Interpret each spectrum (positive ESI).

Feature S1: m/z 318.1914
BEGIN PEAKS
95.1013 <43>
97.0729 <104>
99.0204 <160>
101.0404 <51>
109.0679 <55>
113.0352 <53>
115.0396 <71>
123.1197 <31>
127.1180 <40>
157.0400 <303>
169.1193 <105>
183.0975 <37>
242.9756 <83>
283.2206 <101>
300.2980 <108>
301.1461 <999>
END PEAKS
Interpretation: Ion formula C15H28NO6+; adduct and structure open. A better scan would help confirm this. Much of the strong signal is not assigned to this ion. Elutes at 513 s.

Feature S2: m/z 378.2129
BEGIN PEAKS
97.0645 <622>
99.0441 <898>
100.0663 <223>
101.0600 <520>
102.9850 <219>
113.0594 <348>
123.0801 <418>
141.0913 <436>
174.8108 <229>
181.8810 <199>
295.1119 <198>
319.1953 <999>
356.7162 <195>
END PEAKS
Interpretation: Likely formula C17H28O8 ([M+NH4]+, ion C17H32NO8+). A better scan would help confirm this. Elutes at 522 s.
Peak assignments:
- 97.0645: C6H9O+
- 99.0441: C5H7O2+
- 101.0600: C5H9O2+
- 113.0594: C6H9O2+
- 123.0801: C8H11O+
- 141.0913: C8H13O2+

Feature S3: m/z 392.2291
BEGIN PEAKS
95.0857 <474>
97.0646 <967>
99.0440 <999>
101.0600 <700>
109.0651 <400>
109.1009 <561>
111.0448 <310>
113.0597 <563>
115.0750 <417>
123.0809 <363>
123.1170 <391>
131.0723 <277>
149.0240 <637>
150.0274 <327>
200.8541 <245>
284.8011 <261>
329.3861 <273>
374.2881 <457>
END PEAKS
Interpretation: Ion formula probably C18H34NO8+. A better scan would help confirm this. Elutes at 514 s.
Peak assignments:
- 95.0857: C7H11+
- 97.0646: C6H9O+
- 99.0440: C5H7O2+
- 101.0600: C5H9O2+
- 109.0651: C7H9O+
- 109.1009: C8H13+
- 111.0448: C6H7O2+
- 113.0597: C6H9O2+
- 115.0750: C6H11O2+
- 123.0809: C8H11O+
- 123.1170: C9H15+
- 131.0723: C9H9N+•
- 149.0240: C8H5O3+

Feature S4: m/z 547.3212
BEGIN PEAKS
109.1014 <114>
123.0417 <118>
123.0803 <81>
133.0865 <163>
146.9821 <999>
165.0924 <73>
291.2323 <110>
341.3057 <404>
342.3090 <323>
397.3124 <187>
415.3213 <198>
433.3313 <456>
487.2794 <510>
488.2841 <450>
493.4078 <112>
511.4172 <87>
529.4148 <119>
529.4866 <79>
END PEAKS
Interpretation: By mass alone: 133.0865 C6H13O3+, 123.0803 C8H11O+, 109.1014 C8H13+. Formula: undetermined. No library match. Elutes at 519 s.

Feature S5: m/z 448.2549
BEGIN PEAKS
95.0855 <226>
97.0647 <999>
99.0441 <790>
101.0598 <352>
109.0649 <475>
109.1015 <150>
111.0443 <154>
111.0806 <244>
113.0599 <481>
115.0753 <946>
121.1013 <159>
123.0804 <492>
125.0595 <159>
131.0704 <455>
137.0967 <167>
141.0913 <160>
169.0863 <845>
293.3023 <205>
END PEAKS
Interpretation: Ion formula probably C21H38NO9+. Elutes at 517 s.
Peak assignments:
- 95.0855: C7H11+
- 97.0647: C6H9O+
- 99.0441: C5H7O2+
- 101.0598: C5H9O2+
- 109.0649: C7H9O+
- 109.1015: C8H13+
- 111.0443: C6H7O2+
- 111.0806: C7H11O+
- 113.0599: C6H9O2+
- 115.0753: C6H11O2+
- 121.1013: C9H13+
- 123.0804: C8H11O+
- 125.0595: C7H9O2+
- 131.0704: C6H11O3+
- 137.0967: C9H13O+
- 141.0913: C8H13O2+
- 169.0863: C9H13O3+

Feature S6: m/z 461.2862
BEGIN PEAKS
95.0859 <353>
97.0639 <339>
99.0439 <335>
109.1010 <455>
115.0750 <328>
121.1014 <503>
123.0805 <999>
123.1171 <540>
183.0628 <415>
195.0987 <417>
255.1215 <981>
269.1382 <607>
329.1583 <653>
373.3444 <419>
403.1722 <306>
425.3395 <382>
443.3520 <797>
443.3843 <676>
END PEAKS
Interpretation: By mass alone: 123.1171 C9H15+, 123.0805 C8H11O+, 121.1014 C9H13+, 109.1010 C8H13+, 95.0859 C7H11+. Formula: undetermined. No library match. Elutes at 516 s.

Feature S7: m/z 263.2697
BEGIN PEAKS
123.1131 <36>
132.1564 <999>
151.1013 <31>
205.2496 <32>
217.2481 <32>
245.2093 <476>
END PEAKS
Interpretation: Ion formula probably C14H35N2O2+. A better scan would help confirm this. Much of the strong signal is not assigned to this ion. Elutes at 519 s.

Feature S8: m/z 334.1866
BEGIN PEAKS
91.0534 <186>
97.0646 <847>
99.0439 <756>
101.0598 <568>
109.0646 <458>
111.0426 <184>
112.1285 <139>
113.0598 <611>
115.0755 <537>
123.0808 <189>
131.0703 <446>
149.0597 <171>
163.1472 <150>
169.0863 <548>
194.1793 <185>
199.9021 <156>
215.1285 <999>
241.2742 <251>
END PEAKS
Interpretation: Ion formula probably C15H28NO7+. This spectrum alone may not be enough to confirm it. Elutes at 511 s.
Peak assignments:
- 91.0534: C7H7+
- 97.0646: C6H9O+
- 99.0439: C5H7O2+
- 101.0598: C5H9O2+
- 109.0646: C7H9O+
- 113.0598: C6H9O2+
- 115.0755: C6H11O2+
- 123.0808: C8H11O+
- 131.0703: C6H11O3+
- 149.0597: C9H9O2+
- 169.0863: C9H13O3+
- 215.1285: C11H19O4+

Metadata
Mass spectrometer: LTQ Velos ETD
Run type: pooled QC
Method: LC-MS/MS lipidomics positive mode
Dataset: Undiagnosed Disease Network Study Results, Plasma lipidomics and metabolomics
